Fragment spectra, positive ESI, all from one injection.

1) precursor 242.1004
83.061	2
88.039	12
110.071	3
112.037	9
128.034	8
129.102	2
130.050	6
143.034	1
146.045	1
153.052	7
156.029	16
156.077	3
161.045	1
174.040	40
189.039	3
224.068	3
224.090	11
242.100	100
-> The ion is C9H17NNaO5+. Retention time: 0.6 min.

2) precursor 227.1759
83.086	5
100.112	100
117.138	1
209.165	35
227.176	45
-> [M+H]+ of C12H22N2O2; best candidate, uncertain: 1,8-diazacyclotetradecane-2,7-dione, O=C1CCCCC(=O)NCCCCCCN1. Confidence 0.65. Retention time: 1.3 min.
Possible structures for C12H22N2O2 [M+H]+ (probability): 1,8-diazacyclotetradecane-2,7-dione, O=C1CCCCC(=O)NCCCCCCN1 65% | none of these 35%
Peak formulas, by exact mass: 83.086: C6H11+ | 100.112: C6H14N+ | 209.165: C12H21N2O+ (loss of H2O) | 227.176: precursor

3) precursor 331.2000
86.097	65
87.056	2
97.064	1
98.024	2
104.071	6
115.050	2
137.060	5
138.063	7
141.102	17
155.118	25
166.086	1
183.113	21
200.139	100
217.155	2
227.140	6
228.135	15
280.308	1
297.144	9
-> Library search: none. No formula scored well. By mass alone: 155.118 C8H15N2O+, 141.102 C7H13N2O+, 104.071 C4H10NO2+, 86.097 C5H12N+. Often a marker: 86.097 (leucine or isoleucine immonium); isomers are possible. Retention time: 1.6 min.

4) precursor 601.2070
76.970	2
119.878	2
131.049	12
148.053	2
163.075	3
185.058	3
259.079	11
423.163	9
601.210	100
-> Ion C25H38NaO15+, likely [M+Na]+ of C25H38O15; structure open. Confidence 0.76. Retention time: 1.7 min.
Peak formulas, by exact mass: 131.049: C9H7O+ | 148.053: C9H8O2+• | 163.075: C10H11O2+ | 185.058: C10H10NaO2+ | 259.079: C9H16NaO7+ | 423.163: C19H28NaO9+ | 601.210: precursor

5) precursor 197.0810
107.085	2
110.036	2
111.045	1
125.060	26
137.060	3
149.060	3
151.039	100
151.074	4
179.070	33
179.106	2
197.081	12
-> [M+H]+ of C10H12O4; best candidate, uncertain: beta-Hydroxypropiovanillone, COc1cc(C(=O)CCO)ccc1O. Confidence 0.59. Retention time: 1.7 min.
Possible structures for C10H12O4 [M+H]+ (probability): beta-Hydroxypropiovanillone, COc1cc(C(=O)CCO)ccc1O 59% | 3-hydroxy-1-(3-hydroxy-4-methoxyphenyl)propan-1-one, COc1ccc(C(=O)CCO)cc1O 3% | none of these 38%
Peak formulas, by exact mass: 125.060: C7H9O2+ (loss of C3H4O2) | 151.039: C8H7O3+ (loss of C2H6O) | 179.070: C10H11O3+ (loss of H2O) | 197.081: precursor

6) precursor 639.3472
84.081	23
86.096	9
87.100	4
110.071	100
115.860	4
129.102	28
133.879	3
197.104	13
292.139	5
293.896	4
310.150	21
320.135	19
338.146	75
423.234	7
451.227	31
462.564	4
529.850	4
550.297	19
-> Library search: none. No formula scored well. By mass alone: 129.102 C6H13N2O+, 110.071 C5H8N3+, 86.096 C5H12N+, 84.081 C5H10N+. Often a marker: 110.071 (histidine immonium), 84.081 (lysine or pipecolate immonium); isomers are possible. Retention time: 2.2 min.

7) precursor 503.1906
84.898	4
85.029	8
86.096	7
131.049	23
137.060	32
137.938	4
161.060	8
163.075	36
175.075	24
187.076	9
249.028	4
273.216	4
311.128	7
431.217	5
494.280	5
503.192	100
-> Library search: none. Ranked ion formulas (unconfirmed): C18H35N2O12S+, score 0.08. By mass alone: 86.096 C5H12N+, 85.029 C4H5O2+. Often a marker: 86.096 (leucine or isoleucine immonium); isomers are possible. Retention time: 2.2 min.

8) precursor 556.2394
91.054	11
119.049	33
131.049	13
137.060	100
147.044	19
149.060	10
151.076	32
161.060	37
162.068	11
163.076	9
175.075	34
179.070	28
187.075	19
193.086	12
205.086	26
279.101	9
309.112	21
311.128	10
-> [M+NH4]+ of C26H34O12; a weak lead is COc1cc(C(OC2OC(CO)C(O)C(O)C2O)C(CO)Oc2ccc(C=CCO)cc2OC)ccc1O or something close to it. Confidence 0.53. Retention time: 2.3 min.
Possible structures for C26H34O12 [M+NH4]+ (probability): Citrusin A, COc1cc(C=CCO)ccc1OC(CO)C(O)c1ccc(OC2OC(CO)C(O)C(O)C2O)c(OC)c1 30% | COc1ccc(C(OC2OC(CO)C(O)C(O)C2O)C(CO)Oc2ccc(C=CCO)cc2OC)cc1O 13% | COc1cc(C(OC2OC(CO)C(O)C(O)C2O)C(CO)Oc2ccc(C=CCO)cc2OC)ccc1O 11% | COc1cc(C(O)C(CO)Oc2ccc(C=CCOC3OC(CO)C(O)C(O)C3O)cc2OC)ccc1O 7% | COc1cc(C(O)C(COC2OC(CO)C(O)C(O)C2O)Oc2ccc(C=CCO)cc2OC)ccc1O 7% | none of these 32%
Peak formulas, by exact mass: 91.054: C7H7+ | 119.049: C8H7O+ | 131.049: C9H7O+ | 137.060: C8H9O2+ | 147.044: C9H7O2+ | 149.060: C9H9O2+ | 151.076: C9H11O2+ | 161.060: C10H9O2+ | 162.068: C10H10O2+• | 163.076: C10H11O2+ | 175.075: C11H11O2+ | 179.070: C10H11O3+ | 187.075: C12H11O2+ | 193.086: C11H13O3+ | 205.086: C12H13O3+ | 279.101: C18H15O3+

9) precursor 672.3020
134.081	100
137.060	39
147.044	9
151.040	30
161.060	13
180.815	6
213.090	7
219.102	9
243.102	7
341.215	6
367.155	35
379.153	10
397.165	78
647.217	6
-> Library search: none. Ranked ion formulas (unconfirmed): C35H46NO12+, score 0.46. By mass alone: 137.060 C8H9O2+, 134.081 C5H12NO3+. Retention time: 2.5 min.

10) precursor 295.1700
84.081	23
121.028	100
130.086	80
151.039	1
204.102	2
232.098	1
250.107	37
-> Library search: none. No formula scored well. By mass alone: 130.086 C6H12NO2+, 84.081 C5H10N+. Often a marker: 84.081 (lysine or pipecolate immonium); isomers are possible. Retention time: 2.6 min.

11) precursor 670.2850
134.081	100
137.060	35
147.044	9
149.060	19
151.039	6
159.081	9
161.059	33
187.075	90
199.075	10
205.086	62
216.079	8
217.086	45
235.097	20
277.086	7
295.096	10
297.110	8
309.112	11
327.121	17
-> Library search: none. No formula scored well. By mass alone: 134.081 C5H12NO3+. Retention time: 2.6 min.

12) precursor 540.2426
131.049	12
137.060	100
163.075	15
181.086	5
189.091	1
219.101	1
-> Tentative composition C26H38NO11+. Confidence 0.68. Retention time: 2.7 min.
Peak formulas, by exact mass: 131.049: C9H7O+ | 137.060: C8H9O2+ | 163.075: C10H11O2+ | 181.086: C10H13O3+

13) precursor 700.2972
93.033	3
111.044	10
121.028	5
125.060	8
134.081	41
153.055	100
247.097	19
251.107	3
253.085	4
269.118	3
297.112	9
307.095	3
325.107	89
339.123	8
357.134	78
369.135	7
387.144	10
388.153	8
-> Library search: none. Ranked ion formulas (unconfirmed): C36H46NO13+, score 0.44. By mass alone: 153.055 C8H9O3+, 134.081 C5H12NO3+, 125.060 C7H9O2+, 111.044 C6H7O2+. Retention time: 2.7 min.

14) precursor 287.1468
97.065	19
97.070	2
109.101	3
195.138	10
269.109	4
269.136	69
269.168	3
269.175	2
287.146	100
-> Tentative composition C12H24NaO6+. Confidence 0.73. Retention time: 2.7 min.
Possible structures for C12H24O6 [M+Na]+ (probability): cyclododecane-1,1,2,2,3,3-hexol, OC1(O)CCCCCCCCCC(O)(O)C1(O)O 19% | cyclododecane-1,2,5,6,9,10-hexol, OC1CCC(O)C(O)CCC(O)C(O)CCC1O 6% | none of these 75%
Peak formulas, by exact mass: 97.065: C6H9O+ | 195.138: C12H19O2+ (loss of H5NaO4) | 269.136: C12H22NaO5+ (loss of H2O) | 287.146: precursor

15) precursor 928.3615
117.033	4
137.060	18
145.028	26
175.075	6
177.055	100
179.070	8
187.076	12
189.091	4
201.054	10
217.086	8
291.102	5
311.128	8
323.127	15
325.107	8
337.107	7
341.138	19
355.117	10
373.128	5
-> Ion C46H58NO19+, likely [M+NH4]+ of C46H54O19; structure open. Confidence 0.77. Retention time: 2.8 min.
Peak formulas, by exact mass: 137.060: C8H9O2+ | 145.028: C9H5O2+ | 175.075: C11H11O2+ | 177.055: C10H9O3+ | 179.070: C10H11O3+ | 187.076: C12H11O2+ | 189.091: C12H13O2+ | 201.054: C12H9O3+ | 217.086: C13H13O3+ | 291.102: C19H15O3+ | 311.128: C19H19O4+ | 323.127: C20H19O4+ | 325.107: C19H17O5+ | 337.107: C20H17O5+ | 341.138: C20H21O5+ | 355.117: C20H19O6+ | 373.128: C20H21O7+

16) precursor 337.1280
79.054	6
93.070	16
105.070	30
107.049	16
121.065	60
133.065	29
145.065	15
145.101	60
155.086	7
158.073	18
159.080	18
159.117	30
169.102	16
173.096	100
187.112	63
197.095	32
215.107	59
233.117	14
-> Ion C17H21O7+, likely [M+H]+ of C17H20O7; structure open. Confidence 0.81. Retention time: 2.9 min.
Peak formulas, by exact mass: 79.054: C6H7+ | 93.070: C7H9+ | 105.070: C8H9+ | 107.049: C7H7O+ | 121.065: C8H9O+ | 133.065: C9H9O+ | 145.065: C10H9O+ | 145.101: C11H13+ | 155.086: C12H11+ | 158.073: C11H10O+• | 159.080: C11H11O+ | 159.117: C12H15+ | 169.102: C13H13+ | 173.096: C12H13O+ | 187.112: C13H15O+ | 197.095: C14H13O+ | 215.107: C14H15O2+ | 233.117: C14H17O3+

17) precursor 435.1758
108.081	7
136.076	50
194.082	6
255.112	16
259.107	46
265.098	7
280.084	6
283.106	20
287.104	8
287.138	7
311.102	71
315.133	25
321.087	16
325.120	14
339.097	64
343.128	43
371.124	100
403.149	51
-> Ion C21H27N2O8+, likely [M+H]+ of C21H26N2O8; structure open. Confidence 0.80. Retention time: 3.0 min.
Peak formulas, by exact mass: 108.081: C7H10N+ | 136.076: C8H10NO+ | 194.082: C10H12NO3+ | 255.112: C15H15N2O2+ | 259.107: C14H15N2O3+ | 283.106: C13H17NO6+• | 287.104: C15H15N2O4+ | 287.138: C16H19N2O3+ | 315.133: C17H19N2O4+ | 321.087: C18H13N2O4+ | 325.120: C18H17N2O4+ | 339.097: C18H15N2O5+ (loss of C3H12O3) | 343.128: C18H19N2O5+ (loss of C3H8O3) | 371.124: C19H19N2O6+ (loss of C2H8O2) | 403.149: C20H23N2O7+ (loss of CH4O)

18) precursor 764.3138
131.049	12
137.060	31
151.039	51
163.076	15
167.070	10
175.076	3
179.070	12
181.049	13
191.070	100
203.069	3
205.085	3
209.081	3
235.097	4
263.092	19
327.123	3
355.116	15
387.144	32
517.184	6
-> [M+NH4]+ of C37H46O16; a weak lead is COc1cc(C2OC(c3cc(OC)c(OC(CO)C(O)c4ccc(OC5OC(CO)C(O)C(O)C5O)c(OC)c4)c(OC)c3)C3COCC23)ccc1O or something close to it. Confidence 0.52. Retention time: 3.0 min.
Peak formulas, by exact mass: 131.049: C9H7O+ | 137.060: C8H9O2+ | 151.039: C8H7O3+ | 163.076: C10H11O2+ | 167.070: C9H11O3+ | 179.070: C10H11O3+ | 181.049: C9H9O4+ | 191.070: C11H11O3+ | 263.092: C14H15O5+ | 355.116: C20H19O6+ | 387.144: C21H23O7+

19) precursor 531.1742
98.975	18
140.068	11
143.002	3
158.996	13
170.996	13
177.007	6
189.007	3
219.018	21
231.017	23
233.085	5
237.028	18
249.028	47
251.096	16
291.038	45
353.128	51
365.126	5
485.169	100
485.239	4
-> Tentative composition C27H28N2NaO8+. Another ion of the same compound would help confirm this. Confidence 0.60. Retention time: 3.1 min.
Peak formulas, by exact mass: 140.068: C5H11NNaO2+ | 291.038: C14H8N2NaO4+ | 365.126: C22H18N2NaO2+ | 485.169: C26H26N2NaO6+ (loss of CH2O2)

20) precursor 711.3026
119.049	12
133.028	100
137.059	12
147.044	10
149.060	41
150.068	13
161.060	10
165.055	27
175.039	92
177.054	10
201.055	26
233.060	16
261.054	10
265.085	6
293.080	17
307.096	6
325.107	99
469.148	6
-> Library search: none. Ranked ion formulas (unconfirmed): C38H47O13+, score 0.56. If right, neutral C38H46O13, [M+H]+. Assuming C38H47O13+: fragments: 469.148 C25H25O9+, 325.107 C19H17O5+, 307.096 C19H15O4+, 293.080 C18H13O4+, 265.085 C17H13O3+, 261.054 C17H9O3+, 233.060 C16H9O2+, 201.055 C12H9O3+, 177.054 C10H9O3+, 175.039 C10H7O3+, 165.055 C9H9O3+, 161.060 C10H9O2+, 149.060 C9H9O2+, 147.044 C9H7O2+, 137.059 C8H9O2+, 133.028 C8H5O2+, 119.049 C8H7O+. Retention time: 3.1 min.

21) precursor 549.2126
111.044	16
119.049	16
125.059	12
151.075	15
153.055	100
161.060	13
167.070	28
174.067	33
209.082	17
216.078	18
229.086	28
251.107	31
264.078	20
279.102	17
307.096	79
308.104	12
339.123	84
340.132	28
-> Tentative composition C31H33O9+. Confidence 0.74. Retention time: 3.2 min.
Peak formulas, by exact mass: 111.044: C6H7O2+ | 119.049: C8H7O+ | 125.059: C7H9O2+ | 151.075: C9H11O2+ | 153.055: C8H9O3+ | 161.060: C10H9O2+ | 167.070: C9H11O3+ | 174.067: C11H10O2+• | 216.078: C13H12O3+• | 229.086: C14H13O3+ | 251.107: C17H15O2+ | 264.078: C17H12O3+• | 279.102: C18H15O3+ | 307.096: C19H15O4+ | 308.104: C19H16O4+• | 339.123: C20H19O5+ | 340.132: C20H20O5+•

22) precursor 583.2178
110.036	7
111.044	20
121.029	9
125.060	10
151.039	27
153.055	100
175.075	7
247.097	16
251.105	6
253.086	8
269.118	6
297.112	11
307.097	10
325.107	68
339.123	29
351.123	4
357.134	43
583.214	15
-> Tentative composition C31H35O11+. Confidence 0.81. Retention time: 3.4 min.
Peak formulas, by exact mass: 111.044: C6H7O2+ | 121.029: C7H5O2+ | 125.060: C7H9O2+ | 151.039: C8H7O3+ | 153.055: C8H9O3+ | 175.075: C11H11O2+ | 247.097: C14H15O4+ | 253.086: C16H13O3+ | 269.118: C17H17O3+ | 297.112: C18H17O4+ | 307.097: C19H15O4+ | 325.107: C19H17O5+ | 339.123: C20H19O5+ | 357.134: C20H21O6+ | 583.214: precursor

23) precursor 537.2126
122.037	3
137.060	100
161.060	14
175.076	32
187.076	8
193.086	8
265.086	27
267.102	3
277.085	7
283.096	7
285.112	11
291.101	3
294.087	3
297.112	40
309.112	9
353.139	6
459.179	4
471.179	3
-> Ion C30H33O9+, likely [M+H]+ of C30H32O9; structure open. Confidence 0.74. Retention time: 3.5 min.
Possible structures (probability): COc1cc(C2Oc3c(OC)cc(C4Oc5c(OC)cc(C=CCO)cc5C4CO)cc3C2CO)ccc1O as [M+H]+ 14% | COc1cc(C(O)C(CO)Oc2ccc(C3Oc4c(OC)cc(C=CCO)cc4C3CO)cc2OC)ccc1O as [M+H-H2O]+ 8% | none of these 78%
Peak formulas, by exact mass: 137.060: C8H9O2+ | 161.060: C10H9O2+ | 175.076: C11H11O2+ | 187.076: C12H11O2+ | 193.086: C11H13O3+ | 265.086: C17H13O3+ | 277.085: C18H13O3+ | 283.096: C17H15O4+ | 285.112: C17H17O4+ | 297.112: C18H17O4+ | 309.112: C19H17O4+ | 353.139: C21H21O5+

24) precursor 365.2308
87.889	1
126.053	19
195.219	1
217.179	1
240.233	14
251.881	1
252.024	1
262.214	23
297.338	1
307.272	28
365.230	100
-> Tentative composition C19H34NaO5+. Another ion of the same compound would help confirm this. Retention time: 4.2 min.

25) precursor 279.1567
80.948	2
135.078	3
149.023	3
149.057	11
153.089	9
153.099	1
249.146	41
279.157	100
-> Ion C14H24NaO4+, likely [M+Na]+ of C14H24O4; structure open. Confidence 0.85. Retention time: 4.6 min.
Peak formulas, by exact mass: 135.078: C7H12NaO+ | 149.057: C7H10NaO2+ | 153.089: C7H14NaO2+ | 249.146: C13H22NaO3+ (loss of CH2O) | 279.157: precursor

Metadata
Sample origin: Cucumis melo
Instrument: q-exactive
Sample metadata: treatment: untreated seeds (control); time: 45 days plant; material: stem
Dataset: Bacterized plants 2 - control and 3610
Keywords: Bacillus, melon
